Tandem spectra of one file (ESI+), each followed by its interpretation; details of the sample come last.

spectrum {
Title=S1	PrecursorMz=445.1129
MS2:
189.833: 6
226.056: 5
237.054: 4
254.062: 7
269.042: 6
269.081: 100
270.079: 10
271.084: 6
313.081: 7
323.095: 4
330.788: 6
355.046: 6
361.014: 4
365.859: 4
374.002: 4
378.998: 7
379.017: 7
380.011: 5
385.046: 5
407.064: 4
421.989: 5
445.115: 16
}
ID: [M+H]+ of C22H20O10; a weak lead is Formononetin 7-O-glucuronide, COc1ccc(-c2coc3cc(OC4OC(C(=O)O)C(O)C(O)C4O)ccc3c2=O)cc1 or something close to it. This scan alone may not settle the call. Retention 4.7 min.
Peaks: 237.054: C15H9O3+; 269.081: C16H13O4+; 355.046: C18H11O8+ (loss of C4H10O2); 445.115: C22H21O10+ (precursor)
Chance of each structure for C22H20O10 [M+H]+: Formononetin 7-O-glucuronide, COc1ccc(-c2coc3cc(OC4OC(C(=O)O)C(O)C(O)C4O)ccc3c2=O)cc1 (0.56); COc1cc2c(=O)c(-c3ccccc3)coc2cc1OC1OC(C(=O)O)C(O)C(O)C1O (0.04); none of these (0.40)

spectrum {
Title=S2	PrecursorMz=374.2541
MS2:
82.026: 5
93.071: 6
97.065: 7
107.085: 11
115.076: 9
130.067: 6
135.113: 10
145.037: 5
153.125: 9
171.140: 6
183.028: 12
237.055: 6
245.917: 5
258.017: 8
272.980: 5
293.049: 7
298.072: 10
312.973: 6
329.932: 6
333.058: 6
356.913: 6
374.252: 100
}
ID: Unknown. Retention 4.7 min.

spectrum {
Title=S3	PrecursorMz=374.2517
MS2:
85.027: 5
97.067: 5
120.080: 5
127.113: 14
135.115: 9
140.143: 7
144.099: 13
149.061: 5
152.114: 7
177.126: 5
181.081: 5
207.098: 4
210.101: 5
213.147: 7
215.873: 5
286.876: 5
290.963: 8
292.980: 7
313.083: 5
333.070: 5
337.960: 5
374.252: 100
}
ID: Unassigned. Retention 4.8 min.

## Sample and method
Sample origin: Mus musculus
MS platform: maXis
Study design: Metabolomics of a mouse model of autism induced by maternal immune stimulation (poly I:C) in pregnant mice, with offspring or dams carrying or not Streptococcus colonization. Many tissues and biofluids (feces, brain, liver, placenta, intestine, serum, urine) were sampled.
Material: urine
Treatment: saline, Streptococcus
Dataset: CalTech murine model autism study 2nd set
